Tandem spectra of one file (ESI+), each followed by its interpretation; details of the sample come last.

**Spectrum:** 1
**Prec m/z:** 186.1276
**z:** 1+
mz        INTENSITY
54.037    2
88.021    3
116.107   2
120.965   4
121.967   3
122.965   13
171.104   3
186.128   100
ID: Ion formula probably C13H16N+. May be an in-source fragment. RT 564 s.

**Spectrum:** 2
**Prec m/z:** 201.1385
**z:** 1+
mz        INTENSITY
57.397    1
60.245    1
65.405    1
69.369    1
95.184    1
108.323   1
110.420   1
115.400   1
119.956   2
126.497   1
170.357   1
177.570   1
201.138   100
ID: Ion formula C13H17N2+; adduct and structure open. A better scan would help confirm this. RT 564 s.

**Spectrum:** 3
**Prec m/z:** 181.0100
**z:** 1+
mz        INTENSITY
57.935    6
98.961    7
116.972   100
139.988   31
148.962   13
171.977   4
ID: Likely inorganic or metal-containing ion. Estimated probability 0.80. RT 565 s.

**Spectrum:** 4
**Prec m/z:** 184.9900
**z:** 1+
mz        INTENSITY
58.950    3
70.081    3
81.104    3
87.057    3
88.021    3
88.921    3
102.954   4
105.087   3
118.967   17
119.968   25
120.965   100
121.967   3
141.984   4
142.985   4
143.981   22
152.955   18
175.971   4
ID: Likely inorganic or metal-containing ion. Estimated probability 0.80. RT 566 s.

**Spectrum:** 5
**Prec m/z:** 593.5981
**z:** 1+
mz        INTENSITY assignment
52.047    3
55.054    3
309.327   29        C20H41N2+
310.310   100       C20H40NO+
311.314   8
327.337   21        C20H43N2O+
355.123   4
404.137   4
ID: [M+H]+ of C38H76N2O2; probably CCCCCCCCCCCCCCCCCC(=O)NCCNC(=O)CCCCCCCCCCCCCCCCC or a near isomer. Estimated probability 0.75. RT 566 s.
Candidates for C38H76N2O2 [M+H]+, with the chance of each: CCCCCCCCCCCCCCCCCC(=O)NCCNC(=O)CCCCCCCCCCCCCCCCC: 0.75 | something else: 0.25

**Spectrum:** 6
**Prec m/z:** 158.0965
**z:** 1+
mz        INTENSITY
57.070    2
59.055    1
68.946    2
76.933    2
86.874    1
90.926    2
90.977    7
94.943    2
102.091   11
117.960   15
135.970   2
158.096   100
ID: Likely inorganic or metal-containing ion. A better scan would help confirm this. Estimated probability 0.78. RT 567 s.

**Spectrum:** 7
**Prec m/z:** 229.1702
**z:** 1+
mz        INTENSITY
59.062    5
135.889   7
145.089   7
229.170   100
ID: Ion formula probably C15H21N2+. RT 570 s.

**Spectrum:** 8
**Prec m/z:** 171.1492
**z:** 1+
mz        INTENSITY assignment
50.040    2
55.055    6         C4H7+ (loss of C5H12N2O)
57.070    3         C4H9+ (loss of C5H10N2O)
72.045    48        C3H6NO+ (loss of C6H13N)
72.937    6
83.086    8         C6H11+ (loss of C3H8N2O)
89.071    76        C3H9N2O+ (loss of C6H10)
90.947    3
92.049    3         C6H6N+ (loss of C3H13NO)
116.972   21
129.958   6
139.988   5
147.969   7
157.842   4
166.027   3
171.149   100       C9H19N2O+ precursor
ID: Tentatively 3-Cyclohexyl-1,1-dimethylurea, CN(C)C(=O)NC1CCCCC1 (C9H18N2O, [M+H]+). Estimated probability 0.58. RT 572 s.
Candidates for C9H18N2O [M+H]+, with the chance of each: 3-Cyclohexyl-1,1-dimethylurea, CN(C)C(=O)NC1CCCCC1: 0.58 | something else: 0.42

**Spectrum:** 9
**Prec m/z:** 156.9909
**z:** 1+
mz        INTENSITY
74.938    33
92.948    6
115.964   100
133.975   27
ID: Likely inorganic or metal-containing ion. Estimated probability 0.80. RT 575 s.

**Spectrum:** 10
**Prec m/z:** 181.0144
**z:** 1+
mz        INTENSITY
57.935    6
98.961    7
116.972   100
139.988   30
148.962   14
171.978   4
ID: Likely inorganic or metal-containing ion. Estimated probability 0.80. RT 575 s.

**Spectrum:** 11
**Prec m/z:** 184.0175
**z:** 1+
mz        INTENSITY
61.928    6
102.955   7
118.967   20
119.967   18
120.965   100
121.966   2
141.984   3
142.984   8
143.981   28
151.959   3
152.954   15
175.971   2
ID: Likely inorganic or metal-containing ion. Estimated probability 0.80. RT 576 s.

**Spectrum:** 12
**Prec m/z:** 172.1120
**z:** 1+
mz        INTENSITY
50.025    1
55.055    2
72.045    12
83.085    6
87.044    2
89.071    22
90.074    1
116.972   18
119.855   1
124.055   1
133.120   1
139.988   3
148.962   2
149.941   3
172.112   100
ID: Ion formula probably C12H14N+. This ion alone may not settle the call. RT 577 s.

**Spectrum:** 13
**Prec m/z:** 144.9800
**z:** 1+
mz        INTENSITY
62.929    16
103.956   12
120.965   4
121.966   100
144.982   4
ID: Likely inorganic or metal-containing ion. A better scan would help confirm this. Estimated probability 0.78. RT 577 s.

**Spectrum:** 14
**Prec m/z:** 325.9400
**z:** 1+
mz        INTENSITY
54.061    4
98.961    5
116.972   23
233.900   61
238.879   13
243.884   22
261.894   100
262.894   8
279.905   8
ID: Likely inorganic or metal-containing ion. Estimated probability 0.80. RT 578 s.

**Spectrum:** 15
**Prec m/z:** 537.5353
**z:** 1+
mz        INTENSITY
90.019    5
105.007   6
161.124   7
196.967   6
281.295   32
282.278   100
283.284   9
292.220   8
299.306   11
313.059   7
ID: Ion formula C34H69N2O2+; adduct and structure open. A better scan would help confirm this. RT 583 s.

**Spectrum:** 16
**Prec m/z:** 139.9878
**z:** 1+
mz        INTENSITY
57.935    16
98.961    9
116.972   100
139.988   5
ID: Likely inorganic or metal-containing ion. Estimated probability 0.80. RT 583 s.

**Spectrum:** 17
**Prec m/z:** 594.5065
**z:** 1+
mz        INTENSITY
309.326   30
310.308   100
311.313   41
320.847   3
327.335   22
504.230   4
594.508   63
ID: Ion formula C34H69NNaO5+; adduct and structure open. This ion alone may not settle the call. RT 585 s.

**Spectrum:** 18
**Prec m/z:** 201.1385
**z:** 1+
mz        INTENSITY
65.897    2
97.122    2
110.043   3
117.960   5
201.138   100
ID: Ion formula probably C13H17N2+. A better scan would help confirm this. RT 585 s.

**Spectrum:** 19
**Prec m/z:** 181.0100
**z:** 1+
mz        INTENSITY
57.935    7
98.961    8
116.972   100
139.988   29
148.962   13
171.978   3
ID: Likely inorganic or metal-containing ion. Estimated probability 0.80. RT 586 s.

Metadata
Organism or sample type: Rattus
Acquired on: Q Exactive
Preparation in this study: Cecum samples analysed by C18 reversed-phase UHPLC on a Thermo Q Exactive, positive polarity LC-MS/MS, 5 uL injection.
Material: cecum
Method: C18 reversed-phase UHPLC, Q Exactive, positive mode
Title: SEED - Rat Cecum
Accession: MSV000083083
